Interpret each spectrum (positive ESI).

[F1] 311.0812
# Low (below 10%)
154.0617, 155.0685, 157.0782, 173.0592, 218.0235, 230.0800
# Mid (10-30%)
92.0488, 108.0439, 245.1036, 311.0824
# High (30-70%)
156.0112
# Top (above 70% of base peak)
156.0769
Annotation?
[M+H]+ of C12H14N4O4S, probably Sulfadimethoxine, COc1cc(NS(=O)(=O)c2ccc(N)cc2)nc(OC)n1. Class: Benzene and substituted derivatives. RT 261 s.
Assigned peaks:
- 92.0488 C6H6N+ (piece *c1ccc(N)cc1)
- 108.0439 C6H6NO+
- 154.0617 C6H8N3O2+ (piece *Nc1cc(OC)nc(OC)n1)
- 156.0112 C6H6NO2S+ (piece *S(=O)(=O)c1ccc(N)cc1)
- 156.0769 C6H10N3O2+ (piece *Nc1cc(OC)nc(OC)n1)
- 218.0235 C6H8N3O4S+ (piece *S(=O)(=O)Nc1cc(OC)nc(OC)n1)
- 245.1036 C12H13N4O2+ (H2O2S lost)
- 311.0824 precursor
Possible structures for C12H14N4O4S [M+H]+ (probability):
- Sulfadimethoxine, COc1cc(NS(=O)(=O)c2ccc(N)cc2)nc(OC)n1 0.79
- sulphamoprine, COc1cc(OC)nc(NS(=O)(=O)c2ccc(N)cc2)n1 0.09
- Sulfadoxine, COc1ncnc(NS(=O)(=O)c2ccc(N)cc2)c1OC 0.05
- not listed 0.07

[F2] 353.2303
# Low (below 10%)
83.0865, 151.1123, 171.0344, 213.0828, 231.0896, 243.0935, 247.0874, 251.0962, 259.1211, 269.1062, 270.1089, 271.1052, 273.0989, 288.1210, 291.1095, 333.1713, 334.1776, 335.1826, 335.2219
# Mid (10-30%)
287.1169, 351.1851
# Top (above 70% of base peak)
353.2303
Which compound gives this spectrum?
Tentative composition C18H34NaO5+. A better scan would help confirm this. RT 311 s.

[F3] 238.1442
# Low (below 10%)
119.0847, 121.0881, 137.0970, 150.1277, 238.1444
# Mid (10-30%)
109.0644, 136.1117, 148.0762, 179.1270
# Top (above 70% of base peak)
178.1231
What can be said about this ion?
Likely formula C13H19NO3 ([M+H]+, ion C13H20NO3+). RT 326 s.
Assigned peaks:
- 109.0644 C7H9O+ (C6H11NO2 lost)
- 119.0847 C9H11+ (C4H9NO3 lost)
- 136.1117 C9H14N+ (C4H6O3 lost)
- 148.0762 C9H10NO+ (C4H10O2 lost)
- 150.1277 C10H16N+ (C3H4O3 lost)
- 178.1231 C11H16NO+ (C2H4O2 lost)
- 238.1444 precursor

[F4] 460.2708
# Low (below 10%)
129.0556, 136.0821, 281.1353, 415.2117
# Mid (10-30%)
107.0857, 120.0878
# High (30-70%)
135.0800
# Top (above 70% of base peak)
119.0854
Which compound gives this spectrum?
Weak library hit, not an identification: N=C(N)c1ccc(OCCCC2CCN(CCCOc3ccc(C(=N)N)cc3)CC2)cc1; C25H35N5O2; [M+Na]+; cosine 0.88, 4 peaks. By mass alone: 119.0854 C9H11+, 107.0857 C8H11+. RT 377 s.

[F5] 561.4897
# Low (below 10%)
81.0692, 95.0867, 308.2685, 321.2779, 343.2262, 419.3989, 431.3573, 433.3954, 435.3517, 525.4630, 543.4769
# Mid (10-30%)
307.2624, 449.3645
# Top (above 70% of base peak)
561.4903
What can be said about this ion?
Tentative composition C36H65O4+. RT 446 s.

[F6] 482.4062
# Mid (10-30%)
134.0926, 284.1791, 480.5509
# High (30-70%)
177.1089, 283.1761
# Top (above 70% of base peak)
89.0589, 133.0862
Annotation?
Likely formula C25H52O7 ([M+NH4]+, ion C25H56NO7+). Class: Organooxygen compounds. RT 491 s.
Possible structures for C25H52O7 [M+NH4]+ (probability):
- CCCCCCCCCCCCCOCCOCCOCCOCCOCCOCCO 0.27
- CCCCCCCCCCCC(C)OCCOCCOCCOCCOCCOCCO (in silico) 0.08
- not listed 0.65

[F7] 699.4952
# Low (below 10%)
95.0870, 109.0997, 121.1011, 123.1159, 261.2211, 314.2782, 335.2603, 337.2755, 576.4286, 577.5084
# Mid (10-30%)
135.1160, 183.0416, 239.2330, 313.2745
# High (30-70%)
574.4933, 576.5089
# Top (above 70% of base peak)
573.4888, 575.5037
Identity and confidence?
[M+H]+ of C39H71O8P; a weak lead is CCC=CCC=CCC=CCCCCCCCC(=O)OC(COC(=O)CCCCCCCCCCCCCCC)COP(=O)(O)OCC or something close to it. Class: Glycerophospholipids. RT 522 s.
Assigned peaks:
- 121.1011 C9H13+
- 123.1159 C9H15+
- 135.1160 C10H15+
- 183.0416 C5H12O5P+
- 261.2211 C18H29O+
- 313.2745 C19H37O3+
- 573.4888 C37H65O4+ (C2H7O4P lost)
- 575.5037 C37H67O4+ (C2H5O4P lost)
Possible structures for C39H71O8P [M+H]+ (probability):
- CCC=CCC=CCC=CCCCCCCCC(=O)OC(COC(=O)CCCCCCCCCCCCCCC)COP(=O)(O)OCC 0.65
- not listed 0.35

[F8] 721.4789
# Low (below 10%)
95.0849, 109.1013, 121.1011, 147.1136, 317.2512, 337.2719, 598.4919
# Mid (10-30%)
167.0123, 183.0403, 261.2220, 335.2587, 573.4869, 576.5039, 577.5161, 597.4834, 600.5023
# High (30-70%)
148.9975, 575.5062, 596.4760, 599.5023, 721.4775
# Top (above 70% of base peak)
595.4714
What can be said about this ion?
Likely formula C39H71O8P ([M+Na]+, ion C39H71NaO8P+). RT 523 s.
Assigned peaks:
- 95.0849 C7H11+
- 109.1013 C8H13+
- 121.1011 C9H13+
- 148.9975 C2H7NaO4P+
- 261.2220 C18H29O+
- 335.2587 C21H35O3+
- 597.4834 C37H66NaO4+ (C2H5O4P lost)
- 599.5023 C37H68NaO4+ (C2H3O4P lost)
- 721.4775 precursor
Possible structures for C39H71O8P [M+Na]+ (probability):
- CCC=CCC=CCC=CCCCCCCCC(=O)OC(COC(=O)CCCCCCCCCCCCCCC)COP(=O)(O)OCC 0.30
- CCCCCC=CCCCCCCCC(=O)OCC(COP(=O)(O)OCC)OC(=O)CCCCCCCC=CCC=CCCCCCC 0.05
- CCC=CCC=CCC=CCCCCCCCCCC(=O)OC(COC(=O)CCCCCCCCCCCCC)COP(=O)(O)OCC 0.04
- not listed 0.61

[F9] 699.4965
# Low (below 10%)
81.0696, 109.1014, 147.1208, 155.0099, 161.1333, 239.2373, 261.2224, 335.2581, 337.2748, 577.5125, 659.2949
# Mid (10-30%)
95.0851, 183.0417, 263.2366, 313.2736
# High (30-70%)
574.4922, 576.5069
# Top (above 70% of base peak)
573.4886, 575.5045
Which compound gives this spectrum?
[M+H]+ of C39H71O8P; a weak lead is CCC=CCC=CCC=CCCCCCCCC(=O)OC(COC(=O)CCCCCCCCCCCCCCC)COP(=O)(O)OCC or something close to it. Class: Glycerophospholipids. RT 528 s.
Assigned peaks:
- 81.0696 C6H9+
- 95.0851 C7H11+
- 109.1014 C8H13+
- 155.0099 C3H8O5P+
- 183.0417 C5H12O5P+
- 239.2373 C16H31O+
- 263.2366 C18H31O+
- 313.2736 C19H37O3+
- 335.2581 C21H35O3+
- 573.4886 C37H65O4+ (C2H7O4P lost)
- 575.5045 C37H67O4+ (C2H5O4P lost)
Possible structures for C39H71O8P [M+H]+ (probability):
- CCC=CCC=CCC=CCCCCCCCC(=O)OC(COC(=O)CCCCCCCCCCCCCCC)COP(=O)(O)OCC 0.65
- not listed 0.35

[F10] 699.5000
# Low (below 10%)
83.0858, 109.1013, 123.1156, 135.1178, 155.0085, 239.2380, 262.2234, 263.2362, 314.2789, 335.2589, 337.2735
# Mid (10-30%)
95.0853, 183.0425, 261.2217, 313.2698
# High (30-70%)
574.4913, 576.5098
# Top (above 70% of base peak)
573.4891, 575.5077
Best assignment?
Tentative composition C39H72O8P+. This ion alone may not settle the call. RT 530 s.
Assigned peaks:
- 83.0858 C6H11+
- 95.0853 C7H11+
- 109.1013 C8H13+
- 183.0425 C5H12O5P+
- 261.2217 C18H29O+
- 263.2362 C18H31O+
- 335.2589 C21H35O3+
- 337.2735 C21H37O3+
- 573.4891 C37H65O4+ (C2H7O4P lost)

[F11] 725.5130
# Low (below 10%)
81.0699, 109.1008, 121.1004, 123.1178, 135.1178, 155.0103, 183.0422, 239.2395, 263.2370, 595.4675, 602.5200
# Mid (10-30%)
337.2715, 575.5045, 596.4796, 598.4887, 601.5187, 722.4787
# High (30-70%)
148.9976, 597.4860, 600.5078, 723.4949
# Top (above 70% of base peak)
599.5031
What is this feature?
Likely formula C41H73O8P ([M+H]+, ion C41H74O8P+). Class: Glycerophospholipids. RT 557 s.
Assigned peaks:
- 81.0699 C6H9+
- 109.1008 C8H13+
- 121.1004 C9H13+
- 155.0103 C3H8O5P+
- 183.0422 C5H12O5P+
- 263.2370 C18H31O+
- 575.5045 C37H67O4+ (C4H7O4P lost)
- 595.4675 C32H68O7P+ (C9H6O lost)
- 596.4796 C39H64O4+•
- 599.5031 C39H67O4+ (C2H7O4P lost)
- 601.5187 C39H69O4+ (C2H5O4P lost)
Possible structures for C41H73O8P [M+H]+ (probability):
- CCCCCC=CCC=CCCCCCCCC(=O)OCC(COP(=O)(O)OCC)OC(=O)CCCCCCCC=CCC=CCCCCC 0.30
- CCC=CCC=CCC=CCCCCCCCCCC(=O)OC(COC(=O)CCCCCCCC=CCCCCCC)COP(=O)(O)OCC 0.07
- CCCCC=CCC=CCCCCCCCC(=O)OCC(COP(=O)(O)OCC)OC(=O)CCCCCCCC=CCC=CCCCCCC 0.03
- not listed 0.60

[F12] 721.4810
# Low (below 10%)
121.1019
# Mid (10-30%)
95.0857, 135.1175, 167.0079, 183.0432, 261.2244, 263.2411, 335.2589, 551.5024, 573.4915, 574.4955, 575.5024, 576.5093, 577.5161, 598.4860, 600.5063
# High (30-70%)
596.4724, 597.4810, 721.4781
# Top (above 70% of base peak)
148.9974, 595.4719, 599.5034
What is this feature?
Ion formula C39H71NaO8P+; adduct and structure open. RT 558 s.

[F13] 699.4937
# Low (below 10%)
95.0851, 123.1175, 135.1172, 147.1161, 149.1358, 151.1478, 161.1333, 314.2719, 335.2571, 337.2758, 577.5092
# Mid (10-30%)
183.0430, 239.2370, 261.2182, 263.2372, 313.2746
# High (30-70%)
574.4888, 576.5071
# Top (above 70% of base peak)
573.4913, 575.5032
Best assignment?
[M+H]+ of C39H71O8P; a weak lead is CCC=CCC=CCC=CCCCCCCCC(=O)OC(COC(=O)CCCCCCCCCCCCCCC)COP(=O)(O)OCC or something close to it. Class: Glycerophospholipids. RT 559 s.
Assigned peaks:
- 95.0851 C7H11+
- 123.1175 C9H15+
- 135.1172 C10H15+
- 147.1161 C11H15+
- 151.1478 C11H19+
- 161.1333 C12H17+
- 183.0430 C12H7O2+
- 239.2370 C16H31O+
- 263.2372 C18H31O+
- 313.2746 C19H37O3+
- 335.2571 C21H35O3+
- 575.5032 C37H67O4+ (C2H5O4P lost)
Possible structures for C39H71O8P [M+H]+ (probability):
- CCC=CCC=CCC=CCCCCCCCC(=O)OC(COC(=O)CCCCCCCCCCCCCCC)COP(=O)(O)OCC 0.65
- not listed 0.35

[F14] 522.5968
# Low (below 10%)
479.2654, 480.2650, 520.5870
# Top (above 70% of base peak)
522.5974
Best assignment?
Tentative composition C36H76N+. RT 561 s.

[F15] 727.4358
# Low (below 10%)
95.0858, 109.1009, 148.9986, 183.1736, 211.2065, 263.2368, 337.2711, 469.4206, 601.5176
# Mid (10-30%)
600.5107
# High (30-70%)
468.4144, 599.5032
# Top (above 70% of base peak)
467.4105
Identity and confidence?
By mass alone: 109.1009 C8H13+, 95.0858 C7H11+. RT 567 s.

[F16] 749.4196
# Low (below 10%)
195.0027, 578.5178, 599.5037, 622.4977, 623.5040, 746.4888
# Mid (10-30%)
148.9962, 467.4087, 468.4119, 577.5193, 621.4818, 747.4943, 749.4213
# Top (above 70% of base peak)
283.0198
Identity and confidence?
Likely the lipid PI 26:0 (C35H67O13P, [M+Na]+). This ion alone may not settle the call. RT 571 s.
Assigned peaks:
- 195.0027 C3H9NaO6P+
- 467.4087 C29H55O4+
- 749.4213 precursor

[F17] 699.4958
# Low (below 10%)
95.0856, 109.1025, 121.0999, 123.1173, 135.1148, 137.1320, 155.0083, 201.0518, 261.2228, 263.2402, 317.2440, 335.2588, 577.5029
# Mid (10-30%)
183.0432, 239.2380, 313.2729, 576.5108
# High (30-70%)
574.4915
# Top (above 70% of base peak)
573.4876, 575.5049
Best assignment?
[M+H]+ of C39H71O8P; a weak lead is CCC=CCC=CCC=CCCCCCCCC(=O)OC(COC(=O)CCCCCCCCCCCCCCC)COP(=O)(O)OCC or something close to it. Class: Glycerophospholipids. RT 572 s.
Assigned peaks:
- 95.0856 C7H11+
- 123.1173 C9H15+
- 137.1320 C10H17+
- 183.0432 C12H7O2+
- 201.0518 C5H14O6P+
- 313.2729 C19H37O3+
- 335.2588 C21H35O3+
- 573.4876 C37H65O4+ (C2H7O4P lost)
- 575.5049 C37H67O4+ (C2H5O4P lost)
Possible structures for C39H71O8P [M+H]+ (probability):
- CCC=CCC=CCC=CCCCCCCCC(=O)OC(COC(=O)CCCCCCCCCCCCCCC)COP(=O)(O)OCC 0.67
- CCC=CCC=CCC=CCCCCCCCC(=O)OCC(COP(=O)(O)OCC)OC(=O)CCCCCCCCCCCCCCC (in silico) 0.04
- not listed 0.29

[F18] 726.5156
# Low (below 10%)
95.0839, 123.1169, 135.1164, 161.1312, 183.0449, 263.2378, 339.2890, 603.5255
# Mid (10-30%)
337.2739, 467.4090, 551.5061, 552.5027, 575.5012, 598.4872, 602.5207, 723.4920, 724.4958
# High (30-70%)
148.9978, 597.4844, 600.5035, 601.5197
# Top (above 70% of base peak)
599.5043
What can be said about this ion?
[M+H]+ of C41H73O8P; a weak lead is CCC=CCC=CCC=CCCCCCC(=O)OC(COC(=O)CCCCCCCCCC=CCCCCCCCC)COP(=O)(O)OCC or something close to it. What was isolated is the M+1 isotope of that ion. RT 581 s.

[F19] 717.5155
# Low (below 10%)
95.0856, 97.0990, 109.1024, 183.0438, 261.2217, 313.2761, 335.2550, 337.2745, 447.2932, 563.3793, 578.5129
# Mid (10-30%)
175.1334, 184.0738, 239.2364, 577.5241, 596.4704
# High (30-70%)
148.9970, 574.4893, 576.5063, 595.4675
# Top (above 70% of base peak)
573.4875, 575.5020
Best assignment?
By mass alone: 95.0856 C7H11+. RT 584 s.

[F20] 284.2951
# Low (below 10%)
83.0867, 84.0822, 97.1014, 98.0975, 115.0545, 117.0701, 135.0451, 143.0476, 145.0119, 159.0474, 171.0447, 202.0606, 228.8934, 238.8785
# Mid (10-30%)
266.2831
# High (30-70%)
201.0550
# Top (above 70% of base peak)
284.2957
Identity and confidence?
Ion formula C18H38NO+; adduct and structure open. A better scan would help confirm this. RT 587 s.

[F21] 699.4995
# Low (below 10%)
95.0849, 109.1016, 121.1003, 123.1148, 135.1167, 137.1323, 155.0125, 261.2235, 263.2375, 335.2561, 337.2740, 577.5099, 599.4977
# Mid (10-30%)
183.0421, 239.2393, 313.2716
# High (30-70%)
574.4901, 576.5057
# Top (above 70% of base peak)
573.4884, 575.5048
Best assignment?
[M+H]+ of C39H71O8P; a weak lead is CCC=CCC=CCC=CCCCCCCCC(=O)OC(COC(=O)CCCCCCCCCCCCCCC)COP(=O)(O)OCC or something close to it. Class: Glycerophospholipids. RT 590 s.
Assigned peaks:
- 95.0849 C7H11+
- 109.1016 C8H13+
- 121.1003 C9H13+
- 135.1167 C10H15+
- 137.1323 C10H17+
- 183.0421 C5H12O5P+
- 263.2375 C18H31O+
- 337.2740 C21H37O3+
- 573.4884 C37H65O4+ (C2H7O4P lost)
- 575.5048 C37H67O4+ (C2H5O4P lost)
Possible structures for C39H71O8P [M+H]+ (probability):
- CCC=CCC=CCC=CCCCCCCCC(=O)OC(COC(=O)CCCCCCCCCCCCCCC)COP(=O)(O)OCC 0.65
- not listed 0.35

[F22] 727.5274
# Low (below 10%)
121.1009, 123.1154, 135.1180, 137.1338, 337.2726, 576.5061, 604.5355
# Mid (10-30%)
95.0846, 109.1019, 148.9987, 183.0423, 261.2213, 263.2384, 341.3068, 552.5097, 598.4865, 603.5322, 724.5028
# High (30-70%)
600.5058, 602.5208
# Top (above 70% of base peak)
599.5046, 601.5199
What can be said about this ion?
[M+H]+ of C41H75O8P; a weak lead is CCCCCC=CCC=CCCCCCCCC(=O)OC(COC(=O)CCCCCCCC=CCCCCCCCC)COP(=O)(O)OCC or something close to it. RT 599 s.
Assigned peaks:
- 95.0846 C7H11+
- 109.1019 C8H13+
- 121.1009 C9H13+
- 148.9987 C4H6O4P+
- 183.0423 C5H12O5P+
- 261.2213 C18H29O+
- 337.2726 C21H37O3+
- 599.5046 C39H67O4+ (C2H9O4P lost)
- 601.5199 C39H69O4+ (C2H7O4P lost)
- 603.5322 C39H71O4+ (C2H5O4P lost)
Possible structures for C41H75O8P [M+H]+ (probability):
- CCCCCC=CCC=CCCCCCCCC(=O)OC(COC(=O)CCCCCCCC=CCCCCCCCC)COP(=O)(O)OCC 0.59
- CCCCCC=CCC=CCCCCCCCCCC(=O)OC(COC(=O)CCCCCCCC=CCCCCCC)COP(=O)(O)OCC 0.04
- not listed 0.37

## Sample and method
Source given for the study: food metagenome
Instrument: maXis
Method: dilution 1x
Material: fresh young coconut
Title: GFOP - subsets - Qemistree
Tags: food, global foodomics
Repository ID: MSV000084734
